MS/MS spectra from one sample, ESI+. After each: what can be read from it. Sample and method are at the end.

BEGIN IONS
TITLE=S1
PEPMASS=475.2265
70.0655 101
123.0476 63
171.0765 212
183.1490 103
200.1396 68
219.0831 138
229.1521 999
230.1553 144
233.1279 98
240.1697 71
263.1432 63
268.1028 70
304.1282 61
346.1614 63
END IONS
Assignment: Ion C20H35N4O7S+, likely [M+H]+ of C20H34N4O7S; structure open. This scan alone may not settle the call. It comes off at 147 s.
Annotated peaks: 70.0655 C4H8N+; 123.0476 C4H11O2S+; 171.0765 C7H11N2O3+; 183.1490 C10H19N2O+; 200.1396 C9H18N3O2+; 219.0831 C13H15OS+; 229.1521 C11H21N2O3+; 233.1279 C13H17N2O2+; 240.1697 C12H22N3O2+; 268.1028 C13H18NO3S+
Possible structures for C20H34N4O7S [M+H]+ (probability): CCC(C)C(NC(=O)C1CCCN1C(=O)C(CCSC)NC(=O)C(N)CC(=O)O)C(=O)O (in silico): 0.08; CSCCC(NC(=O)C(N)CC(=O)O)C(=O)N1CCCC1C(=O)NC(CC(C)C)C(=O)O (in silico): 0.03; something else: 0.89

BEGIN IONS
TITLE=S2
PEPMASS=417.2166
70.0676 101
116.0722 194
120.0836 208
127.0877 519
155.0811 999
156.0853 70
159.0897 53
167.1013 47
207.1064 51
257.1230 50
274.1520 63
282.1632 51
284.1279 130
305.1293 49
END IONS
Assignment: Ion C21H29N4O5+, likely [M+H]+ of C21H28N4O5; structure open. Likely class: Polypeptides. This scan alone may not settle the call. It comes off at 149 s.
Annotated peaks: 116.0722 C5H10NO2+; 127.0877 C6H11N2O+; 155.0811 C7H11N2O2+; 167.1013 C5H15N2O4+; 207.1064 C6H15N4O4+; 257.1230 C10H17N4O4+; 282.1632 C17H20N3O+; 284.1279 C17H18NO3+; 305.1293 C19H17N2O2+
Possible structures for C21H28N4O5 [M+H]+ (probability): NCC(=O)N1CCCC1C(=O)NC(Cc1ccccc1)C(=O)N1CCCC1C(=O)O (in silico): 0.12; something else: 0.88

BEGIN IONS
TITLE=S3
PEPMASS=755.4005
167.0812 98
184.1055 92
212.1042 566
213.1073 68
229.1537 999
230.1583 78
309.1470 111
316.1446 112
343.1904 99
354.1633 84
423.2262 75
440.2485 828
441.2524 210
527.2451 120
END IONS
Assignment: Ion C33H55N8O12+, likely [M+H]+ of C33H54N8O12; structure open. It comes off at 151 s.
Annotated peaks: 167.0812 C8H11N2O2+; 212.1042 C9H14N3O3+

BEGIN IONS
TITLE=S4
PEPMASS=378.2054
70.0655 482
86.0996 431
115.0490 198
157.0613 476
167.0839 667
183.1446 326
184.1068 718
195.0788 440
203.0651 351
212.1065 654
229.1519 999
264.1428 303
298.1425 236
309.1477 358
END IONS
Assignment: Ion formula probably C19H28N3O5+. This scan alone may not settle the call. It comes off at 153 s.
Annotated peaks: 70.0655 C4H8N+; 115.0490 C4H7N2O2+; 157.0613 C6H9N2O3+; 167.0839 C13H11+; 184.1068 C8H14N3O2+; 203.0651 C7H11N2O5+; 212.1065 C14H14NO+; 229.1519 C11H21N2O3+

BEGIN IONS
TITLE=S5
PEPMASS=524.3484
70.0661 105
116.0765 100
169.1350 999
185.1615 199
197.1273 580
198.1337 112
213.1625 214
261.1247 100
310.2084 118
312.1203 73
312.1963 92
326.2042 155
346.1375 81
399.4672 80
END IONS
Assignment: [M+H]+ of C26H45N5O6; a weak lead is CC(C)CC(NC(=O)C(N)C(C)C)C(=O)N1CCCC1C(=O)NC(C(=O)N1CCCC1C(=O)O)C(C)C or something close to it. Likely class: Polypeptides. This scan alone may not settle the call. It comes off at 155 s.
Annotated peaks: 70.0661 C4H8N+; 169.1350 C9H17N2O+; 197.1273 C10H17N2O2+; 213.1625 C16H21+; 310.2084 C11H28N5O5+; 312.1203 C13H18N3O6+
Possible structures for C26H45N5O6 [M+H]+ (probability): CC(C)CC(NC(=O)C(N)C(C)C)C(=O)N1CCCC1C(=O)NC(C(=O)N1CCCC1C(=O)O)C(C)C: 0.51; CCC(C)C(NC(=O)C(N)C(C)C)C(=O)N1CCCC1C(=O)NC(C(=O)N1CCCC1C(=O)O)C(C)C (in silico): 0.03; something else: 0.46

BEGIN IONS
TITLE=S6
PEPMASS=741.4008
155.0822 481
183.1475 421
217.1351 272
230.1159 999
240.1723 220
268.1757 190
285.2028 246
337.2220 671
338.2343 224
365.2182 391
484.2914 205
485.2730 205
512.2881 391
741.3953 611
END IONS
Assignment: Ion C36H53N8O9+, likely [M+H]+ of C36H52N8O9; structure open. This scan alone may not settle the call. It comes off at 155 s.
Annotated peaks: 155.0822 C7H11N2O2+; 217.1351 C13H17N2O+; 741.3953 precursor
Possible structures for C36H52N8O9 [M+H]+ (probability): CCC(C)C(NC(=O)C1CCCN1C(=O)CNC(=O)C1CCCN1C(=O)C(N)Cc1ccccc1)C(=O)N1CCCC1C(=O)NC(CC(N)=O)C(=O)O: 0.28; something else: 0.72

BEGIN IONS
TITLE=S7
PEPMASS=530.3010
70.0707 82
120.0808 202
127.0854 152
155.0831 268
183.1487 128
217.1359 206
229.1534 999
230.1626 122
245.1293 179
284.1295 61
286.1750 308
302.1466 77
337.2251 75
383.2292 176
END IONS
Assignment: [M+H]+ of C27H39N5O6; a weak lead is CCC(C)C(NC(=O)C1CCCN1C(=O)CNC(=O)C1CCCN1C(=O)C(N)Cc1ccccc1)C(=O)O or something close to it. Likely class: Polypeptides. It comes off at 157 s.
Annotated peaks: 120.0808 C8H10N+; 127.0854 C6H11N2O+; 155.0831 C7H11N2O2+; 183.1487 C10H19N2O+; 217.1359 C13H17N2O+; 229.1534 C11H21N2O3+; 245.1293 C14H17N2O2+; 284.1295 C17H18NO3+
Possible structures for C27H39N5O6 [M+H]+ (probability): CCC(C)C(NC(=O)C1CCCN1C(=O)CNC(=O)C1CCCN1C(=O)C(N)Cc1ccccc1)C(=O)O: 0.36; CC(C)CC(NC(=O)C1CCCN1C(=O)CNC(=O)C1CCCN1C(=O)C(N)Cc1ccccc1)C(=O)O (in silico): 0.08; CCC(C)C(NC(=O)C1CCCN1C(=O)C(Cc1ccccc1)NC(=O)C1CCCN1C(=O)CN)C(=O)O: 0.04; something else: 0.52

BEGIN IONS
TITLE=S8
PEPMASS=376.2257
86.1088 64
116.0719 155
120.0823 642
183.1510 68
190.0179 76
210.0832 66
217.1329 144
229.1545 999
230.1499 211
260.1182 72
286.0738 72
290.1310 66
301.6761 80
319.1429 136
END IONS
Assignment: Ion formula probably C20H30N3O4+. It comes off at 157 s.
Annotated peaks: 116.0719 C5H10NO2+; 120.0823 C8H10N+; 183.1510 C10H19N2O+; 217.1329 C13H17N2O+; 229.1545 C11H21N2O3+; 230.1499 C10H20N3O3+; 260.1182 C17H14N3+
Possible structures for C20H29N3O4 [M+H]+ (probability): Phe-Pro-Ile, CCC(C)C(NC(=O)C1CCCN1C(=O)C(N)Cc1ccccc1)C(=O)O: 0.38; CC(C)C(NC(=O)C1CCN(C(=O)C(N)Cc2ccccc2)CC1)C(=O)O: 0.05; something else: 0.57

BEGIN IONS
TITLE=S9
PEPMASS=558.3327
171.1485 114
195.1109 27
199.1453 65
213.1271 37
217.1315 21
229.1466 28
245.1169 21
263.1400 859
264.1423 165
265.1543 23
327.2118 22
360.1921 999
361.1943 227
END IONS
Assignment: Likely CC(C)C(N)C(=O)NC(C(=O)N1CCCC1C(=O)N1CCCC1C(=O)NC(Cc1ccccc1)C(=O)O)C(C)C or a close isomer (C29H43N5O6, [M+H]+). Likely class: Polypeptides. It comes off at 160 s.
Annotated peaks: 171.1485 C9H19N2O+; 199.1453 C10H19N2O2+; 360.1921 C19H26N3O4+
Possible structures for C29H43N5O6 [M+H]+ (probability): CC(C)C(N)C(=O)NC(C(=O)N1CCCC1C(=O)N1CCCC1C(=O)NC(Cc1ccccc1)C(=O)O)C(C)C: 0.77; something else: 0.23

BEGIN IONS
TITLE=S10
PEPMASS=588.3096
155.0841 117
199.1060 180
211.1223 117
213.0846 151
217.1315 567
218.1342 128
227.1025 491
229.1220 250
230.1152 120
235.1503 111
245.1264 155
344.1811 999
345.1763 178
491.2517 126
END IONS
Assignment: Ion C29H42N5O8+, likely [M+H]+ of C29H41N5O8; structure open. This scan alone may not settle the call. It comes off at 160 s.
Annotated peaks: 155.0841 C12H11+; 211.1223 C14H15N2+; 227.1025 C10H15N2O4+; 229.1220 C15H17O2+; 235.1503 C18H19+; 345.1763 C14H25N4O6+; 491.2517 C24H35N4O7+

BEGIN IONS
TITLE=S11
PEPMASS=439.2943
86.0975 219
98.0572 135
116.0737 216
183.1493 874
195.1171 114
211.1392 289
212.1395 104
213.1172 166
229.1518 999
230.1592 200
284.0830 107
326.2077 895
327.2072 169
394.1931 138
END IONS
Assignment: Ion formula probably C22H39N4O5+. It comes off at 165 s.
Annotated peaks: 86.0975 C5H12N+; 183.1493 C10H19N2O+; 195.1171 C15H15+; 211.1392 C6H19N4O4+; 212.1395 C10H18N3O2+; 213.1172 C5H17N4O5+; 327.2072 C20H27N2O2+
Possible structures for C22H38N4O5 [M+H]+ (probability): CC(C)CC(N)C(=O)N1CCCC1C(=O)N1CCCC1C(=O)NC(CC(C)C)C(=O)O: 0.07; CCC(C)C(N)C(=O)N1CCCC1C(=O)N1CCCC1C(=O)NC(C(=O)O)C(C)CC (in silico): 0.04; CCC(C)C(N)C(=O)N1CCCC1C(=O)N1CCCC1C(=O)NC(CC(C)C)C(=O)O (in silico): 0.03; something else: 0.86

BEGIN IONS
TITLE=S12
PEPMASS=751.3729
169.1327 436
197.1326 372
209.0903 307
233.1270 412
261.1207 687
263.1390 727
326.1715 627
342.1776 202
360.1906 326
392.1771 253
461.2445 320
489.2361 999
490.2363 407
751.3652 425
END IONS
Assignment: Likely CC(C)C(NC(=O)C1CCCN1C(=O)C(N)Cc1ccc(O)cc1)C(=O)NC(CCC(=O)O)C(=O)N1CCCC1C(=O)NC(Cc1ccccc1)C(=O)O or a close isomer (C38H50N6O10, [M+H]+). It comes off at 165 s.
Annotated peaks: 169.1327 C9H17N2O+; 197.1326 C15H17+; 263.1390 C14H19N2O3+; 751.3652 precursor
Possible structures for C38H50N6O10 [M+H]+ (probability): CC(C)C(NC(=O)C1CCCN1C(=O)C(N)Cc1ccc(O)cc1)C(=O)NC(CCC(=O)O)C(=O)N1CCCC1C(=O)NC(Cc1ccccc1)C(=O)O: 0.75; something else: 0.25

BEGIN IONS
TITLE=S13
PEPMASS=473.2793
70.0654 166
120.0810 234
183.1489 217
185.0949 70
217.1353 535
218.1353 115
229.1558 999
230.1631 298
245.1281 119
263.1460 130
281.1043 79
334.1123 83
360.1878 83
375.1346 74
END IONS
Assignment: Ion C25H37N4O5+, likely [M+H]+ of C25H36N4O5; structure open. This scan alone may not settle the call. It comes off at 167 s.
Annotated peaks: 70.0654 C4H8N+; 120.0810 C8H10N+; 183.1489 C10H19N2O+; 185.0949 C13H13O+; 217.1353 C13H17N2O+; 229.1558 C11H21N2O3+; 230.1631 C14H20N3+; 245.1281 C14H17N2O2+; 263.1460 C19H19O+; 360.1878 C19H26N3O4+
Possible structures for C25H36N4O5 [M+H]+ (probability): CCC(C)C(NC(=O)C1CCCN1C(=O)C(Cc1ccccc1)NC(=O)C1CCCN1)C(=O)O (in silico): 0.15; CC(C)CC(NC(=O)C1CCCN1C(=O)C(Cc1ccccc1)NC(=O)C1CCCN1)C(=O)O (in silico): 0.03; something else: 0.82

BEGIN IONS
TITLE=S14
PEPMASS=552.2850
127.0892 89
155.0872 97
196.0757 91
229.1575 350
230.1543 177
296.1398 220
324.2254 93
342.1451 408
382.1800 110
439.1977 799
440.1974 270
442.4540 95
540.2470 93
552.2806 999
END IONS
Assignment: Ion C27H39N5NaO6+, likely [M+Na]+ of C27H39N5O6; structure open. Another ion of the same compound would help confirm this. It comes off at 170 s.
Annotated peaks: 155.0872 C12H11+; 196.0757 C13H10NO+; 230.1543 C15H20NO+; 552.2806 precursor

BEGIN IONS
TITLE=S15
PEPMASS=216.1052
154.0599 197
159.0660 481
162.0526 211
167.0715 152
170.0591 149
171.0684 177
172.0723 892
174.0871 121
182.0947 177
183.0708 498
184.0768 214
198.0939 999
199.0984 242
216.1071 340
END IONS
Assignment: Ion formula probably C13H14NO2+. It comes off at 172 s.

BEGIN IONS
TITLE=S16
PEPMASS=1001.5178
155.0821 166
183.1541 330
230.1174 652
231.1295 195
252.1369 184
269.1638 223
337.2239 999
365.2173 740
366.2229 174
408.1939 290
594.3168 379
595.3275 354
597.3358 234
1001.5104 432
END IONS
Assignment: Ion C50H69N10O12+, likely [M+H]+ of C50H68N10O12; structure open. Likely class: Carboxylic acids and derivatives. This scan alone may not settle the call. It comes off at 172 s.
Annotated peaks: 155.0821 C7H11N2O2+; 1001.5104 precursor
Possible structures for C50H68N10O12 [M+H]+ (probability): CCC(C)C(NC(=O)C1CCCN1C(=O)CNC(=O)C1CCCN1C(=O)C(Cc1ccccc1)NC(=O)C1CCCN1C(=O)C(N)Cc1ccc(O)cc1)C(=O)N1CCCC1C(=O)NC(CC(N)=O)C(=O)O: 0.31; something else: 0.69

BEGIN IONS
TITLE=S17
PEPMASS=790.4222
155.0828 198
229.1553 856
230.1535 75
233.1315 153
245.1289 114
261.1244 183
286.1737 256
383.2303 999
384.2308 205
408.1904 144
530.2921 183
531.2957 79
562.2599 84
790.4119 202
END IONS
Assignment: Likely CCC(C)C(NC(=O)C1CCCN1C(=O)CNC(=O)C1CCCN1C(=O)C(Cc1ccccc1)NC(=O)C1CCCN1C(=O)C(N)Cc1ccc(O)cc1)C(=O)O or a close isomer (C41H55N7O9, [M+H]+). It comes off at 178 s.
Annotated peaks: 155.0828 C7H11N2O2+; 229.1553 C11H21N2O3+; 230.1535 C15H20NO+; 233.1315 C18H17+; 245.1289 C14H17N2O2+; 790.4119 precursor
Possible structures for C41H55N7O9 [M+H]+ (probability): CCC(C)C(NC(=O)C1CCCN1C(=O)CNC(=O)C1CCCN1C(=O)C(Cc1ccccc1)NC(=O)C1CCCN1C(=O)C(N)Cc1ccc(O)cc1)C(=O)O: 0.71; something else: 0.29

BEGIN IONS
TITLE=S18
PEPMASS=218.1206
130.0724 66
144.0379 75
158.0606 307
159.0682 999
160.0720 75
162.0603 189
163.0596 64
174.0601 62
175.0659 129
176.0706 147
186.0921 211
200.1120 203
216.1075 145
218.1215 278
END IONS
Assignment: Ion formula probably C13H16NO2+. This scan alone may not settle the call. It comes off at 180 s.
Annotated peaks: 158.0606 C10H8NO+; 176.0706 C10H10NO2+; 186.0921 C12H12NO+
Possible structures for C13H15NO2 [M+H]+ (probability): 2-butyl-1-hydroxyquinolin-4-one, CCCCc1cc(=O)c2ccccc2n1O: 0.08; CC(C)Cc1cc(=O)c2ccccc2n1O (in silico): 0.03; something else: 0.89

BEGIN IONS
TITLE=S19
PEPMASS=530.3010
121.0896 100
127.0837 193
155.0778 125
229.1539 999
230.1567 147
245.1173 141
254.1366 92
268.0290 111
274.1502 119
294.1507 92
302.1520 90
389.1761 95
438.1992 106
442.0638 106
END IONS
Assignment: [M+H]+ of C27H39N5O6; a weak lead is CCC(C)C(NC(=O)C1CCCN1C(=O)CNC(=O)C1CCCN1C(=O)C(N)Cc1ccccc1)C(=O)O or something close to it. Likely class: Polypeptides. This scan alone may not settle the call. It comes off at 180 s.
Annotated peaks: 229.1539 C11H21N2O3+; 245.1173 C15H17O3+; 268.0290 C8H6N5O6+; 274.1502 C10H20N5O4+; 294.1507 C19H20NO2+; 302.1520 C16H20N3O3+; 438.1992 C24H28N3O5+
Possible structures for C27H39N5O6 [M+H]+ (probability): CCC(C)C(NC(=O)C1CCCN1C(=O)CNC(=O)C1CCCN1C(=O)C(N)Cc1ccccc1)C(=O)O: 0.33; CC(C)CC(NC(=O)C1CCCN1C(=O)CNC(=O)C1CCCN1C(=O)C(N)Cc1ccccc1)C(=O)O (in silico): 0.07; CCC(C)C(NC(=O)C1CCCN1C(=O)C(Cc1ccccc1)NC(=O)C1CCCN1C(=O)CN)C(=O)O: 0.03; something else: 0.57

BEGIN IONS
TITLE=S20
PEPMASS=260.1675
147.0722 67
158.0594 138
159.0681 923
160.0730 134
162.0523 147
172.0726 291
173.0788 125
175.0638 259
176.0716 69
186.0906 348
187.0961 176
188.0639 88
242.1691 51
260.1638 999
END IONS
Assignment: Reads as calcium adduct ion (CaC15H26N+). It comes off at 194 s.

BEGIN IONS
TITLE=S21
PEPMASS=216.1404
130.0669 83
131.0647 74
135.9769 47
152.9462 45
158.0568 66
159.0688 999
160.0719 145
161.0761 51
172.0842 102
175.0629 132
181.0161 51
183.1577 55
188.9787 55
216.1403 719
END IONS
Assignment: Ion C14H18NO+, likely [M+H]+ of C14H17NO; structure open. This scan alone may not settle the call. It comes off at 196 s.
Annotated peaks: 130.0669 C9H8N+; 216.1403 precursor

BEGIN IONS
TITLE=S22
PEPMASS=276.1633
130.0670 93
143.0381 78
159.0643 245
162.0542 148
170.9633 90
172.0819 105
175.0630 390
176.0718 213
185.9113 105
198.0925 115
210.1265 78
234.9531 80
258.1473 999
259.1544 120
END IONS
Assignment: Ion formula probably C16H22NO3+. This scan alone may not settle the call. It comes off at 203 s.
Annotated peaks: 130.0670 C9H8N+; 162.0542 C9H8NO2+; 176.0718 C10H10NO2+; 198.0925 C13H12NO+; 210.1265 C15H16N+; 258.1473 C16H20NO2+
Possible structures for C16H21NO3 [M+H]+ (probability): 3-hydroxy-2-(7-hydroxyheptyl)-1H-quinolin-4-one, OCCCCCCCc1nc2ccccc2c(O)c1O (in silico): 0.07; CCCC(O)CCCc1nc2ccccc2c(O)c1O (in silico): 0.04; something else: 0.89

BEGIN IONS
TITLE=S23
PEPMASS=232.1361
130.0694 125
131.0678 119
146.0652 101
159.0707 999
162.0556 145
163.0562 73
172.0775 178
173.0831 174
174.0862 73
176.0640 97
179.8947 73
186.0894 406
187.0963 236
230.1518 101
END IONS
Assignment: Ion formula C14H18NO2+; adduct and structure open. This scan alone may not settle the call. Much of the strong signal is not assigned to this ion. It comes off at 205 s.

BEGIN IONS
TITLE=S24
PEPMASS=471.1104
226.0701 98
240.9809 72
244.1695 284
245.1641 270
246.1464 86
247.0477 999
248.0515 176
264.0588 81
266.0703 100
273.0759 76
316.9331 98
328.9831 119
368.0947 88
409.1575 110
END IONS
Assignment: Ion formula C26H16N4NaO4+; adduct and structure open. This scan alone may not settle the call. It comes off at 205 s.
Annotated peaks: 368.0947 C23H14NO4+

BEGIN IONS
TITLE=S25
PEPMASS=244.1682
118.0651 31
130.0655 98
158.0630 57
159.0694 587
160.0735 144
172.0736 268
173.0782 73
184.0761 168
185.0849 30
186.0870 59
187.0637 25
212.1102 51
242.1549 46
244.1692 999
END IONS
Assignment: Ion C16H22NO+, likely [M+H]+ of C16H21NO; structure open. Likely class: Quinolines and derivatives. It comes off at 211 s.
Annotated peaks: 118.0651 C8H8N+; 130.0655 C9H8N+; 172.0736 C11H10NO+; 244.1692 precursor

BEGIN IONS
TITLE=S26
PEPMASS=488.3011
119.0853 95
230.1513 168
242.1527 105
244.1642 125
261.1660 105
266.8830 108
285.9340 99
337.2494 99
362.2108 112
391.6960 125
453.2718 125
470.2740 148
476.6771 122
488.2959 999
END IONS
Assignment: Ion formula probably C26H43NNaO6+. This scan alone may not settle the call. It comes off at 215 s.

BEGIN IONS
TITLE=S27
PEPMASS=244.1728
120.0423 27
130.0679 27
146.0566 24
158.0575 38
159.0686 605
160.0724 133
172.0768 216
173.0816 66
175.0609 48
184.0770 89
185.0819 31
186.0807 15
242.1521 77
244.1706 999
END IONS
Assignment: Ion formula probably C16H22NO+. This scan alone may not settle the call. It comes off at 231 s.
Annotated peaks: 172.0768 C11H10NO+; 244.1706 precursor
Possible structures for C16H21NO [M+H]+ (probability): HHQ, CCCCCCCc1cc(=O)c2ccccc2[nH]1: 0.10; 2-(5-methylhexyl)-1H-quinolin-4-one, CC(C)CCCCc1cc(=O)c2ccccc2[nH]1: 0.04; something else: 0.86

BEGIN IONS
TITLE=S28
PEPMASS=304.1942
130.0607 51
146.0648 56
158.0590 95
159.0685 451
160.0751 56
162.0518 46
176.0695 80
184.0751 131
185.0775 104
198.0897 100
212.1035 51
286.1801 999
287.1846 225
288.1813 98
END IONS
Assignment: Ion formula probably C18H26NO3+. It comes off at 236 s.
Annotated peaks: 158.0590 C10H8NO+; 160.0751 C10H10NO+; 176.0695 C10H10NO2+; 286.1801 C18H24NO2+

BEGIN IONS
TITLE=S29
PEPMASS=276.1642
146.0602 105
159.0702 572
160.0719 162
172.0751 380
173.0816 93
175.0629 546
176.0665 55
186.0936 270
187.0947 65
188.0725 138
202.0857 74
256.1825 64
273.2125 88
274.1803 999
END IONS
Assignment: Reads as calcium adduct ion (CaC15H26NO+). This scan alone may not settle the call. It comes off at 248 s.

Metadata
Organism or sample type: Pseudomonas aeruginosa
Acquired on: microTOF LC
This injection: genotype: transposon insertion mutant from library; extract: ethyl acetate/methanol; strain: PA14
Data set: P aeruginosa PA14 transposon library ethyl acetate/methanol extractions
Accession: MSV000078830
